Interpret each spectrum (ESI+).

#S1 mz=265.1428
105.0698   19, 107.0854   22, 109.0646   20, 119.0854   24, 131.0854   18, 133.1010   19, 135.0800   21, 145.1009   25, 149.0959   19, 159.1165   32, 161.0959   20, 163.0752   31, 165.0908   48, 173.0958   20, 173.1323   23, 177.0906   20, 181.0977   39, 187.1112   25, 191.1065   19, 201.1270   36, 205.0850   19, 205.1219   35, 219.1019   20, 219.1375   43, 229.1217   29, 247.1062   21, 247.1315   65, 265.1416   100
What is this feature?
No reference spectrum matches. No confident formula. Fragments with one fitting formula: 173.1323 C13H17+, 159.1165 C12H15+, 149.0959 C10H13O+, 135.0800 C9H11O+, 131.0854 C10H11+, 119.0854 C9H11+, 109.0646 C7H9O+, 107.0854 C8H11+, 105.0698 C8H9+. It comes off at 6.0 min.

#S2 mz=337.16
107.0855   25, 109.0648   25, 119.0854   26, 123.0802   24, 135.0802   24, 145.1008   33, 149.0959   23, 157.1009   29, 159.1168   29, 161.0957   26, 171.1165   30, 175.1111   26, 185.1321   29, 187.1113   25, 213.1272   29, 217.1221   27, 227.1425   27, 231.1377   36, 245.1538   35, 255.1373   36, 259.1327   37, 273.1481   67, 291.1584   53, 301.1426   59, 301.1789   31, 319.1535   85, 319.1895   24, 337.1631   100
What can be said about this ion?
Likely calcium adduct ion: CaC13H31NO4S+. Estimated probability 0.57. It comes off at 6.0 min.

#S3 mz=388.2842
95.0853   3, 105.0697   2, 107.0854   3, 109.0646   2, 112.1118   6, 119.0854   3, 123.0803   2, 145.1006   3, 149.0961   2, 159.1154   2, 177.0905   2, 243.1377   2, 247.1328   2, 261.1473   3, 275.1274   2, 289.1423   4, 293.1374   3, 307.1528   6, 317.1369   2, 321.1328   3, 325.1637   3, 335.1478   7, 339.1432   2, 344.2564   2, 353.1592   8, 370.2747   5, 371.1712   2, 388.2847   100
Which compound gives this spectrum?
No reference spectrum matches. No confident formula. Fragments with one fitting formula: 149.0961 C10H13O+, 123.0803 C8H11O+, 119.0854 C9H11+, 112.1118 C7H14N+, 109.0646 C7H9O+, 107.0854 C8H11+, 105.0697 C8H9+, 95.0853 C7H11+. It comes off at 6.0 min.

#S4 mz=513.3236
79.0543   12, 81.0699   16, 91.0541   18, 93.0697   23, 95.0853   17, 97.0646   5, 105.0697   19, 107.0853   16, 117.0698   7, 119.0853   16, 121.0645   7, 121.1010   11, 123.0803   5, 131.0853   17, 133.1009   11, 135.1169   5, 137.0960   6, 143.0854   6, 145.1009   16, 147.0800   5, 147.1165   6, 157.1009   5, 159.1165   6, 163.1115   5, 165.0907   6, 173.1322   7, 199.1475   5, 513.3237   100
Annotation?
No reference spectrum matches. No confident formula. Fragments with one fitting formula: 173.1322 C13H17+, 163.1115 C11H15O+, 159.1165 C12H15+, 157.1009 C12H13+, 147.1165 C11H15+, 143.0854 C11H11+, 137.0960 C9H13O+, 135.1169 C10H15+, 131.0853 C10H11+, 123.0803 C8H11O+, 121.1010 C9H13+, 121.0645 C8H9O+, 119.0853 C9H11+, 117.0698 C9H9+, 107.0853 C8H11+, 105.0697 C8H9+, 97.0646 C6H9O+, 95.0853 C7H11+, 93.0697 C7H9+, 91.0541 C7H7+, 81.0699 C6H9+, 79.0543 C6H7+. It comes off at 6.0 min.

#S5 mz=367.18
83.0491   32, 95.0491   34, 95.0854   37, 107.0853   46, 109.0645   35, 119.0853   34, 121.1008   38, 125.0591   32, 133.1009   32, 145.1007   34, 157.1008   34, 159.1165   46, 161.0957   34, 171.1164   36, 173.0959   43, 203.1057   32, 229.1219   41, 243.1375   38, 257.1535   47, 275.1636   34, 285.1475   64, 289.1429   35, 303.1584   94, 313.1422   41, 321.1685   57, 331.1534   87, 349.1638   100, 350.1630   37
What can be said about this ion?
Likely calcium adduct ion: CaC18H31O5+. Estimated probability 0.54. It comes off at 6.1 min.

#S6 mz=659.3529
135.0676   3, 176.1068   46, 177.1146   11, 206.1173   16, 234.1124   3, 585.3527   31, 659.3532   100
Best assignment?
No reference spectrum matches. No confident formula. It comes off at 6.1 min.

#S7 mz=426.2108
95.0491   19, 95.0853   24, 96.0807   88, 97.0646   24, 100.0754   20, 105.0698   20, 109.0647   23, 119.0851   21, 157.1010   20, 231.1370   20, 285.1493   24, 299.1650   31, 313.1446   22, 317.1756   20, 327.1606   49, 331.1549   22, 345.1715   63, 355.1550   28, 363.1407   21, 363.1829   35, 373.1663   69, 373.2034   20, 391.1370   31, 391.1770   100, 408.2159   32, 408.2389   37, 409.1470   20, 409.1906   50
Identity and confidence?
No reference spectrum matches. No confident formula. Fragments with one fitting formula: 157.1010 C12H13+, 119.0851 C9H11+, 109.0647 C7H9O+, 105.0698 C8H9+, 100.0754 C5H10NO+, 97.0646 C6H9O+, 96.0807 C6H10N+, 95.0853 C7H11+, 95.0491 C6H7O+. It comes off at 6.1 min.

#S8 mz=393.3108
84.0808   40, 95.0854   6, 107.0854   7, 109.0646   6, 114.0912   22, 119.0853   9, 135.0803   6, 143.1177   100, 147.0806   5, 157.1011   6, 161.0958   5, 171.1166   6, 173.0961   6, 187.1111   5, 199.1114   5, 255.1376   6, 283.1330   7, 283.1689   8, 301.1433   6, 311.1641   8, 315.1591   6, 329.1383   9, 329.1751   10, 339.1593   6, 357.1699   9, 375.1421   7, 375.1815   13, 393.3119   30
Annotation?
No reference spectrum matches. No confident formula. Fragments with one fitting formula: 171.1166 C13H15+, 157.1011 C12H13+, 143.1177 C7H15N2O+, 135.0803 C9H11O+, 119.0853 C9H11+, 114.0912 C6H12NO+, 109.0646 C7H9O+, 107.0854 C8H11+, 95.0854 C7H11+, 84.0808 C5H10N+. It comes off at 6.1 min.

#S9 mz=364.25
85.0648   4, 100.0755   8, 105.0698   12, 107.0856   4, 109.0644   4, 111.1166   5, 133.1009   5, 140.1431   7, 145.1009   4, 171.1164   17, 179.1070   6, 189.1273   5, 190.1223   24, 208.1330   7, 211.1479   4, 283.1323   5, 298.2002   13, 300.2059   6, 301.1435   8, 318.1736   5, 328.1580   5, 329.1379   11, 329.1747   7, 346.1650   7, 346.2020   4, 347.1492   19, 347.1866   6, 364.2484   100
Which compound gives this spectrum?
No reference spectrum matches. No confident formula. Fragments with one fitting formula: 171.1164 C13H15+, 140.1431 C9H18N+, 111.1166 C8H15+, 109.0644 C7H9O+, 107.0856 C8H11+, 105.0698 C8H9+, 100.0755 C5H10NO+, 85.0648 C5H9O+. It comes off at 6.1 min.

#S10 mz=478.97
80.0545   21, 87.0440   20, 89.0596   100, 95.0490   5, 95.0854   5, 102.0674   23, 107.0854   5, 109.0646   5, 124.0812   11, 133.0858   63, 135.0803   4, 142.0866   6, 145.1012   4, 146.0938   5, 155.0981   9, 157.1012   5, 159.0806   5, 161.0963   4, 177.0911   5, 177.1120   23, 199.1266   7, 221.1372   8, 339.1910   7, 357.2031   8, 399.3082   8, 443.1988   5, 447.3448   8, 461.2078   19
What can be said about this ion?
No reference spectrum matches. No confident formula. Fragments with one fitting formula: 142.0866 C7H12NO2+, 109.0646 C7H9O+, 95.0854 C7H11+, 89.0596 C4H9O2+, 87.0440 C4H7O2+. It comes off at 6.1 min.

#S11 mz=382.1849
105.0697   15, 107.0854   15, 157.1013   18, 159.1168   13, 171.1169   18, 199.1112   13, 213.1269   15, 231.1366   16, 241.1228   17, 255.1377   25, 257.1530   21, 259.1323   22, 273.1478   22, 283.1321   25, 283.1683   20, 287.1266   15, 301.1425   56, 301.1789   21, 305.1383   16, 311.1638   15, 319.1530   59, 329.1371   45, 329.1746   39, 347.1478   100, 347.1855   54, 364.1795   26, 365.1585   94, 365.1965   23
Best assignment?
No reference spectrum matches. No confident formula. Fragments with one fitting formula: 171.1169 C13H15+, 159.1168 C12H15+, 157.1013 C12H13+, 107.0854 C8H11+, 105.0697 C8H9+. It comes off at 6.1 min.

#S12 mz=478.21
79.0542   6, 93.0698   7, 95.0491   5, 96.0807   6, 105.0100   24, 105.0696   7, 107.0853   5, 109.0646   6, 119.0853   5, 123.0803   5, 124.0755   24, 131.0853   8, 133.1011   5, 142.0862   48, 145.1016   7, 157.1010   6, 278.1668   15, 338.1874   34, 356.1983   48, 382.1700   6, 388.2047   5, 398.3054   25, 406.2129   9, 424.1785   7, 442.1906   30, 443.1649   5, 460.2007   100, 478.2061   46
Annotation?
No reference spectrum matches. No confident formula. Fragments with one fitting formula: 157.1010 C12H13+, 142.0862 C7H12NO2+, 131.0853 C10H11+, 124.0755 C7H10NO+, 123.0803 C8H11O+, 119.0853 C9H11+, 109.0646 C7H9O+, 107.0853 C8H11+, 105.0696 C8H9+, 96.0807 C6H10N+, 95.0491 C6H7O+, 93.0698 C7H9+, 79.0542 C6H7+. It comes off at 6.1 min.

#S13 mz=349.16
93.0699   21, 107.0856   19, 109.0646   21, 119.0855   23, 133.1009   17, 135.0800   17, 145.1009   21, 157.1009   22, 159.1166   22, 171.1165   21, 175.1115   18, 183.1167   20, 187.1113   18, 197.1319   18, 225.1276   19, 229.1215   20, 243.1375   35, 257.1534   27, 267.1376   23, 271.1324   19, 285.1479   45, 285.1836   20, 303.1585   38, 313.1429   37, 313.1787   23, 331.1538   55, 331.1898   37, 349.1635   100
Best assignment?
Likely calcium adduct ion: CaC14H31NO4S+. Estimated probability 0.56. It comes off at 6.2 min.

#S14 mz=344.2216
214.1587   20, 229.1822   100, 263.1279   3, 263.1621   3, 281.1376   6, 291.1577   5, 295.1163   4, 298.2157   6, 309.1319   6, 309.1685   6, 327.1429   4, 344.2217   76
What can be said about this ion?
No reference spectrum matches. No confident formula. It comes off at 6.2 min.

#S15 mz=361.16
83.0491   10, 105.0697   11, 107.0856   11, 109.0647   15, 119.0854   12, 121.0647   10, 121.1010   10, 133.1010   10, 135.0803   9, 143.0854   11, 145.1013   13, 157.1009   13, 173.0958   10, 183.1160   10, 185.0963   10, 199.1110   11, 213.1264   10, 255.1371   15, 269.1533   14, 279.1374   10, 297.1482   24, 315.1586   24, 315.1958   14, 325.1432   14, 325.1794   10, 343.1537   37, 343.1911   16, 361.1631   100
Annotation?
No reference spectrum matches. No confident formula. Fragments with one fitting formula: 157.1009 C12H13+, 143.0854 C11H11+, 135.0803 C9H11O+, 121.1010 C9H13+, 121.0647 C8H9O+, 119.0854 C9H11+, 109.0647 C7H9O+, 107.0856 C8H11+, 105.0697 C8H9+, 83.0491 C5H7O+. It comes off at 6.2 min.

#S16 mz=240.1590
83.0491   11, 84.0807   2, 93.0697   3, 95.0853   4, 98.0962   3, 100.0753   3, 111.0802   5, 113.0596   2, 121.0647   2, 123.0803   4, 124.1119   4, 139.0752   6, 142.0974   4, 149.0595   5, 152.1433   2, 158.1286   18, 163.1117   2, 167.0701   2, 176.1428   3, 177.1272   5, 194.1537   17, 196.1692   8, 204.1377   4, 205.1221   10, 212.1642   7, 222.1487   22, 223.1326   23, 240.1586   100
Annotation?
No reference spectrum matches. No confident formula. Fragments with one fitting formula: 167.0701 C9H11O3+, 163.1117 C11H15O+, 152.1433 C10H18N+, 139.0752 C8H11O2+, 124.1119 C8H14N+, 123.0803 C8H11O+, 121.0647 C8H9O+, 113.0596 C6H9O2+, 111.0802 C7H11O+, 100.0753 C5H10NO+, 98.0962 C6H12N+, 95.0853 C7H11+, 93.0697 C7H9+, 84.0807 C5H10N+, 83.0491 C5H7O+. It comes off at 6.2 min.

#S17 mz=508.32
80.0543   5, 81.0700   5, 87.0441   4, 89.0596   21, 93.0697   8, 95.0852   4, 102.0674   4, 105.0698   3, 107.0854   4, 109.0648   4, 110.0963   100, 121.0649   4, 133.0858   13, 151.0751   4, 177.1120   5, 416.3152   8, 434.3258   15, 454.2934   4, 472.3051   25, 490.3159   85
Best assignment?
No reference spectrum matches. No confident formula. Fragments with one fitting formula: 110.0963 C7H12N+, 93.0697 C7H9+, 89.0596 C4H9O2+, 81.0700 C6H9+. It comes off at 6.2 min.

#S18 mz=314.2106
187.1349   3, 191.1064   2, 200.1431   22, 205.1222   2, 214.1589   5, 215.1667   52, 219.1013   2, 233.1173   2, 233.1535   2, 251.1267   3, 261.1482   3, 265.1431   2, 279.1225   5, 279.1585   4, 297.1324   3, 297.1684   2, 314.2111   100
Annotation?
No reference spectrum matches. No confident formula. It comes off at 6.2 min.

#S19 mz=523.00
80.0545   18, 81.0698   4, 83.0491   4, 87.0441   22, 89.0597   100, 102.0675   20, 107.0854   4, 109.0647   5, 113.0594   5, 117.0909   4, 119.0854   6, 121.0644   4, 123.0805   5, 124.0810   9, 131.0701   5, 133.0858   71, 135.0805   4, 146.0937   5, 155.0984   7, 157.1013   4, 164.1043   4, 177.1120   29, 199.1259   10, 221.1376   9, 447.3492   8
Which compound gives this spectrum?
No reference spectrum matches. No confident formula. Fragments with one fitting formula: 119.0854 C9H11+, 109.0647 C7H9O+, 89.0597 C4H9O2+, 87.0441 C4H7O2+. It comes off at 6.2 min.
